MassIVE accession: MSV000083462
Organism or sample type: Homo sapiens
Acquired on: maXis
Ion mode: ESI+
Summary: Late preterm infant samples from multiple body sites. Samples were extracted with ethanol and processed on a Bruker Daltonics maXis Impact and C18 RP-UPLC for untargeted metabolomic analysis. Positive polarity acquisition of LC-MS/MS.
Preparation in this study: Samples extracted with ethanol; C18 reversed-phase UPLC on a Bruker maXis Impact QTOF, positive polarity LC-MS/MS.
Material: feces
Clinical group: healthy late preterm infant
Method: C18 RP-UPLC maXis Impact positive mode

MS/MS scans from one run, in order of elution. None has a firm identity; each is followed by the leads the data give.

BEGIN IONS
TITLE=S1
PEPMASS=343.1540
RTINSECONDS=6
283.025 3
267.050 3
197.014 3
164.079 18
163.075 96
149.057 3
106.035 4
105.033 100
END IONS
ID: Tentatively Di(propylene glycol) dibenzoate, CC(COCC(C)OC(=O)c1ccccc1)OC(=O)c1ccccc1 (C20H22O5, [M+H]+). Class: Benzene and substituted derivatives.
Chance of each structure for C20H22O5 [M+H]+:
- Di(propylene glycol) dibenzoate, CC(COCC(C)OC(=O)c1ccccc1)OC(=O)c1ccccc1: 61%
- 2-(2-benzoyloxypropoxy)propyl benzoate, CC(COC(=O)c1ccccc1)OCC(C)OC(=O)c1ccccc1: 11%
- 3-(3-benzoyloxypropoxy)propyl benzoate, O=C(OCCCOCCCOC(=O)c1ccccc1)c1ccccc1: 10%
- 2-(1-benzoyloxypropan-2-yloxy)propyl benzoate, CC(COC(=O)c1ccccc1)OC(C)COC(=O)c1ccccc1: 9%
- other: 9%

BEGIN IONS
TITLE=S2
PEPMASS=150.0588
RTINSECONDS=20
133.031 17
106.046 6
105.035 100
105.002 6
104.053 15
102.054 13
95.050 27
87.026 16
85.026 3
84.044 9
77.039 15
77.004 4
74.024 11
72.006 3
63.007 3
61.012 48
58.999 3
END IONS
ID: Neutral losses: CH2O2 to 104.053. The ion is C5H12NO2S+.

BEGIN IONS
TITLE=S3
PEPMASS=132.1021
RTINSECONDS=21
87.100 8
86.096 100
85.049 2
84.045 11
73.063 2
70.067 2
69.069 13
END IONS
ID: Neutral losses: CH2O2 to 86.096. [M+H]+ of C6H13NO2; a weak lead is Leucine, CC(C)CC(N)C(=O)O or something close to it. Class: Carboxylic acids and derivatives.
Chance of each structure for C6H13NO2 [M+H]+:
- Leucine, CC(C)CC(N)C(=O)O: 63%
- Isoleucine, CCC(C)C(N)C(=O)O: 5%
- other: 32%

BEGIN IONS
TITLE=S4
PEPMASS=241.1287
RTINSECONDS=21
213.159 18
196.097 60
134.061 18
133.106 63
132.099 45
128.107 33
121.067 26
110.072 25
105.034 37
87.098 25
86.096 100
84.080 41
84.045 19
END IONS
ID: Tentatively Anserine, Cn1cncc1CC(NC(=O)CCN)C(=O)O (C10H16N4O3, [M+H]+). A better scan would help confirm this.
Chance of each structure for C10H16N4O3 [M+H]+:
- Anserine, Cn1cncc1CC(NC(=O)CCN)C(=O)O: 70%
- other: 30%

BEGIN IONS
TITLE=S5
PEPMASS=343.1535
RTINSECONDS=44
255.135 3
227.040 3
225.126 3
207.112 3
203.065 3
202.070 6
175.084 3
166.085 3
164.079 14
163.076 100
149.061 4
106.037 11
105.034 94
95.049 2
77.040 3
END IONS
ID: Tentatively Di(propylene glycol) dibenzoate, CC(COCC(C)OC(=O)c1ccccc1)OC(=O)c1ccccc1 (C20H22O5, [M+H]+). Class: Benzene and substituted derivatives.
Chance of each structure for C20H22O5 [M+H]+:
- Di(propylene glycol) dibenzoate, CC(COCC(C)OC(=O)c1ccccc1)OC(=O)c1ccccc1: 60%
- 2-(2-benzoyloxypropoxy)propyl benzoate, CC(COC(=O)c1ccccc1)OCC(C)OC(=O)c1ccccc1: 11%
- 3-(3-benzoyloxypropoxy)propyl benzoate, O=C(OCCCOCCCOC(=O)c1ccccc1)c1ccccc1: 10%
- 2-(1-benzoyloxypropan-2-yloxy)propyl benzoate, CC(COC(=O)c1ccccc1)OC(C)COC(=O)c1ccccc1: 9%
- other: 10%

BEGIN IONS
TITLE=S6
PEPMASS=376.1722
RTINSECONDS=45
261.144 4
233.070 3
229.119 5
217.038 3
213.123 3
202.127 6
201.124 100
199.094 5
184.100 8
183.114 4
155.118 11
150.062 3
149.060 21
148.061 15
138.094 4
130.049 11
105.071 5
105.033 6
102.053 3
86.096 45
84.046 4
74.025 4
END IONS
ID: [M+H]+ of C15H25N3O8; a weak lead is Asp-Leu-Glu, CC(C)CC(NC(=O)C(N)CC(=O)O)C(=O)NC(CCC(=O)O)C(=O)O or something close to it.
Chance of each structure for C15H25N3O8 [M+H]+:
- Asp-Ile-Glu, CCC(C)C(NC(=O)C(N)CC(=O)O)C(=O)NC(CCC(=O)O)C(=O)O: 11%
- Asp-Leu-Glu, CC(C)CC(NC(=O)C(N)CC(=O)O)C(=O)NC(CCC(=O)O)C(=O)O: 9%
- CC(C)CC(NC(=O)CC(N)C(=O)O)C(=O)NC(CCC(=O)O)C(=O)O (in silico): 4%
- other: 76%

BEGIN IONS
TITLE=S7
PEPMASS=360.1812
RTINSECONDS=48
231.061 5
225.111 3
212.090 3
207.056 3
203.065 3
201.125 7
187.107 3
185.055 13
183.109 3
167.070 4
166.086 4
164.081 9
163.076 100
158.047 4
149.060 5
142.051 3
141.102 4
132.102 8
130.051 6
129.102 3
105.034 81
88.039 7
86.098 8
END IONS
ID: Tentatively Di(propylene glycol) dibenzoate, CC(COCC(C)OC(=O)c1ccccc1)OC(=O)c1ccccc1 (C20H22O5, [M+NH4]+). Class: Benzene and substituted derivatives.
Chance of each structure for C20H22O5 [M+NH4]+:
- Di(propylene glycol) dibenzoate, CC(COCC(C)OC(=O)c1ccccc1)OC(=O)c1ccccc1: 60%
- 2-(2-benzoyloxypropoxy)propyl benzoate, CC(COC(=O)c1ccccc1)OCC(C)OC(=O)c1ccccc1: 14%
- 2-(1-benzoyloxypropan-2-yloxy)propyl benzoate, CC(COC(=O)c1ccccc1)OC(C)COC(=O)c1ccccc1: 6%
- 3-(3-benzoyloxypropoxy)propyl benzoate, O=C(OCCCOCCCOC(=O)c1ccccc1)c1ccccc1: 4%
- other: 16%

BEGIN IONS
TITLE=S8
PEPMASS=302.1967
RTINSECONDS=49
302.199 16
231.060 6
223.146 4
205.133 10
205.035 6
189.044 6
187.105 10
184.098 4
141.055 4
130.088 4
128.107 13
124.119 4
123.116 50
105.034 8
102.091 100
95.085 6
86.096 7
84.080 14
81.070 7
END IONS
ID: Tentatively CC1(C)CC(OC(=O)CCC(=O)O)CC(C)(C)N1CCO (C15H27NO5, [M+H]+). A better scan would help confirm this.
Chance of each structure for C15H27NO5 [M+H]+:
- CC1(C)CC(OC(=O)CCC(=O)O)CC(C)(C)N1CCO: 60%
- CC1(C)CC(O)CC(C)(C)N1CCOC(=O)CCC(=O)O: 4%
- CCON1C(C)(C)CC(OC(=O)CCC(=O)O)CC1(C)C: 3%
- CC(O)N1C(C)(C)CC(OC(=O)CCC(=O)O)CC1(C)C: 3%
- other: 30%

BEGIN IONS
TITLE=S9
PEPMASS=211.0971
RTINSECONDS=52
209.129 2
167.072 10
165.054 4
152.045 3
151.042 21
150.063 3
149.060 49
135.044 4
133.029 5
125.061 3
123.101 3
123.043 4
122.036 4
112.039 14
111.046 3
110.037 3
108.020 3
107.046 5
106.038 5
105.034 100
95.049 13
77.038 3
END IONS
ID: [M+H]+ of C11H14O4; a weak lead is 2-(2-Hydroxyethoxy)ethyl benzoate, O=C(OCCOCCO)c1ccccc1 or something close to it. Class: Benzene and substituted derivatives.
Chance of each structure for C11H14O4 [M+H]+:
- 2-(2-Hydroxyethoxy)ethyl benzoate, O=C(OCCOCCO)c1ccccc1: 39%
- other: 61%

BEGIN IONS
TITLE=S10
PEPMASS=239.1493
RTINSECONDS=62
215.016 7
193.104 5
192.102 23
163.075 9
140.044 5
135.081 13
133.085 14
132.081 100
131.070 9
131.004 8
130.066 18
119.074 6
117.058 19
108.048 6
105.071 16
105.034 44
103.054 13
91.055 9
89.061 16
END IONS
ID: Ion formula probably C10H23O6+. Another ion of the same compound would help confirm this. Some main peaks are unassigned, so the spectrum may be mixed.

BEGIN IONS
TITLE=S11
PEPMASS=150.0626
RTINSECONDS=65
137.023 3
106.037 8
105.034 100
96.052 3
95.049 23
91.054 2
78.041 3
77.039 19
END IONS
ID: The ion is C9H9O2+. What was isolated is the M+1 isotope of that ion.

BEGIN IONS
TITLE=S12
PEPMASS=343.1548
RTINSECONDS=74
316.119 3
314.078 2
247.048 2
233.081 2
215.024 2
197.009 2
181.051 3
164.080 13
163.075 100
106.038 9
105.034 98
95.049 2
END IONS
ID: Tentatively Di(propylene glycol) dibenzoate, CC(COCC(C)OC(=O)c1ccccc1)OC(=O)c1ccccc1 (C20H22O5, [M+H]+). Class: Benzene and substituted derivatives.
Chance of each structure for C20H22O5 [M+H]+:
- Di(propylene glycol) dibenzoate, CC(COCC(C)OC(=O)c1ccccc1)OC(=O)c1ccccc1: 60%
- 2-(2-benzoyloxypropoxy)propyl benzoate, CC(COC(=O)c1ccccc1)OCC(C)OC(=O)c1ccccc1: 11%
- 3-(3-benzoyloxypropoxy)propyl benzoate, O=C(OCCCOCCCOC(=O)c1ccccc1)c1ccccc1: 10%
- 2-(1-benzoyloxypropan-2-yloxy)propyl benzoate, CC(COC(=O)c1ccccc1)OC(C)COC(=O)c1ccccc1: 9%
- other: 10%

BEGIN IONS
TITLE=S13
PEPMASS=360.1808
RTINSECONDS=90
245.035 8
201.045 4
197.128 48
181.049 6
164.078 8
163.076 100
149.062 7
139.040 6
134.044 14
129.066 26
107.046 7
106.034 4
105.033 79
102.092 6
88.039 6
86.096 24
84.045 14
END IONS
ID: Ion formula probably C20H26NO5+.
Chance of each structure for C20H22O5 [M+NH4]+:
- Di(propylene glycol) dibenzoate, CC(COCC(C)OC(=O)c1ccccc1)OC(=O)c1ccccc1: 30%
- 2-(2-benzoyloxypropoxy)propyl benzoate, CC(COC(=O)c1ccccc1)OCC(C)OC(=O)c1ccccc1: 4%
- 3-(2-benzoyloxypropoxy)propyl benzoate, CC(COCCCOC(=O)c1ccccc1)OC(=O)c1ccccc1: 4%
- other: 62%

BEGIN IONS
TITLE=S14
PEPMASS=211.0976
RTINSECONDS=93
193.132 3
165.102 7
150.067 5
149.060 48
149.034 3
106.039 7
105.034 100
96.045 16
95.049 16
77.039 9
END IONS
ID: [M+H]+ of C11H14O4, probably 2-(2-Hydroxyethoxy)ethyl benzoate, O=C(OCCOCCO)c1ccccc1. Class: Benzene and substituted derivatives.
Chance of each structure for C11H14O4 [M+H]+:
- 2-(2-Hydroxyethoxy)ethyl benzoate, O=C(OCCOCCO)c1ccccc1: 74%
- other: 26%

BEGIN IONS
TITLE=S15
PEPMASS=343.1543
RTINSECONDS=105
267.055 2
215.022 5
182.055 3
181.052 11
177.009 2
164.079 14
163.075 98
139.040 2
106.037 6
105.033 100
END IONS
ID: Tentatively Di(propylene glycol) dibenzoate, CC(COCC(C)OC(=O)c1ccccc1)OC(=O)c1ccccc1 (C20H22O5, [M+H]+). Class: Benzene and substituted derivatives.
Chance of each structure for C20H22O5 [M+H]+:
- Di(propylene glycol) dibenzoate, CC(COCC(C)OC(=O)c1ccccc1)OC(=O)c1ccccc1: 60%
- 2-(2-benzoyloxypropoxy)propyl benzoate, CC(COC(=O)c1ccccc1)OCC(C)OC(=O)c1ccccc1: 11%
- 3-(3-benzoyloxypropoxy)propyl benzoate, O=C(OCCCOCCCOC(=O)c1ccccc1)c1ccccc1: 10%
- 2-(1-benzoyloxypropan-2-yloxy)propyl benzoate, CC(COC(=O)c1ccccc1)OC(C)COC(=O)c1ccccc1: 9%
- other: 10%

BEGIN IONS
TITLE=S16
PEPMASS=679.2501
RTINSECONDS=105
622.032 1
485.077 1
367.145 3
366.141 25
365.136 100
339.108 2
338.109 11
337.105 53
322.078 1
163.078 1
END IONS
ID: Formula candidates: C29H43O18+ (94% of fragment height).

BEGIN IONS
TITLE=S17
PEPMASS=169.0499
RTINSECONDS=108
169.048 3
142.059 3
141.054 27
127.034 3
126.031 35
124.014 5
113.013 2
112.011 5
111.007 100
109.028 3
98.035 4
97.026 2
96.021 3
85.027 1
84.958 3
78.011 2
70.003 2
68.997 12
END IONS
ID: Neutral losses: CO to 141.054. Tentatively 2,6-Dimethoxyquinone, COC1=CC(=O)C=C(OC)C1=O (C8H8O4, [M+H]+). Class: Organooxygen compounds.
Chance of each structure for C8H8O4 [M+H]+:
- 2,6-Dimethoxyquinone, COC1=CC(=O)C=C(OC)C1=O: 60%
- 2,5-Dimethoxy-1,4-benzoquinone, COC1=CC(=O)C(OC)=CC1=O: 14%
- 4,5-dimethoxycyclohexa-3,5-diene-1,2-dione, COC1=CC(=O)C(=O)C=C1OC: 5%
- 3,5-dimethoxycyclohexa-3,5-diene-1,2-dione, COC1=CC(=O)C(=O)C(OC)=C1: 4%
- other: 17%

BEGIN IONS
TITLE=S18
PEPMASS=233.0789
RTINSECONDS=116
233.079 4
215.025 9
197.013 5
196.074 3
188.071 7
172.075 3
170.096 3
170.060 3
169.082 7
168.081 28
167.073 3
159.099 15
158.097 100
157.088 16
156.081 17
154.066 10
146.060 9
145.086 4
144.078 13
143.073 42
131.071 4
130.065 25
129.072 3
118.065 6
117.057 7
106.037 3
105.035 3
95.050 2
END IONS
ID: The ion is C11H14NaO4+. Another ion of the same compound would help confirm this. Some main peaks are unassigned, so the spectrum may be mixed.

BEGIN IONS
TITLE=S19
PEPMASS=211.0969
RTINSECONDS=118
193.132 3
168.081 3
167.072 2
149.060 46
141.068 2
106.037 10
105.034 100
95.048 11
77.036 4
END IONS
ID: [M+H]+ of C11H14O4, probably 2-(2-Hydroxyethoxy)ethyl benzoate, O=C(OCCOCCO)c1ccccc1. Class: Benzene and substituted derivatives.
Chance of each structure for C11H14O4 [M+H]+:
- 2-(2-Hydroxyethoxy)ethyl benzoate, O=C(OCCOCCO)c1ccccc1: 74%
- other: 26%
